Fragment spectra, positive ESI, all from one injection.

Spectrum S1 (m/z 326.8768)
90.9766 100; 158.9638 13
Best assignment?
Probably not a sample metabolite as such: salt cluster ion, C2H4O4Cl2F3Na3K+. Observed at 6.7 min.

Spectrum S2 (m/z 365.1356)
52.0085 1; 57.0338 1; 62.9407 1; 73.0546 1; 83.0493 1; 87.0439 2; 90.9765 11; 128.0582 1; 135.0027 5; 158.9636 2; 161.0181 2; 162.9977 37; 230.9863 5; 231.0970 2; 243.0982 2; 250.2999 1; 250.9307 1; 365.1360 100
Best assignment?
Ion formula C20H22NaO5+; adduct and structure open. Another ion of the same compound would help confirm this. Observed at 6.8 min.

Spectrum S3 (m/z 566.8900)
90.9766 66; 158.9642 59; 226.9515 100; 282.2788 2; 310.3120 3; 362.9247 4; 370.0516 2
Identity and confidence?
Reads as inorganic or metal-containing ion. Observed at 6.8 min.

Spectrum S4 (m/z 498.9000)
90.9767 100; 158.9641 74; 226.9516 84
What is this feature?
Probably not a sample metabolite as such: salt cluster ion, C7H3O10F6Na6+. Observed at 6.8 min.

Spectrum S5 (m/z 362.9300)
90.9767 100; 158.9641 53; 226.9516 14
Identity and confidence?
Probably not a sample metabolite as such: salt cluster ion, C2H9O10SNa6+. Observed at 6.9 min.

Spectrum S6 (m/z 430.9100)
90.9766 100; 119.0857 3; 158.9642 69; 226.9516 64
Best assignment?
Reads as inorganic or metal-containing ion. Observed at 6.9 min.

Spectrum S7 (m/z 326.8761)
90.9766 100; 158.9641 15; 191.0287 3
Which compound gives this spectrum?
Probably not a sample metabolite as such: salt cluster ion, C2H4O4Cl2F3Na3K+. Observed at 6.9 min.

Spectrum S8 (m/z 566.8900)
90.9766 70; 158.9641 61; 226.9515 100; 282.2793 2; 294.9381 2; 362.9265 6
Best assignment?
Reads as inorganic or metal-containing ion. Observed at 7.0 min.

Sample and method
Sample origin: Homo sapiens
Acquired on: Q Exactive
Method: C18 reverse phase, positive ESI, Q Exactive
Material: oral cavity swab
Extract: ethanol-water (9:1)
Time: day 8
Keywords: SEED, untargeted metabolomics, fecal
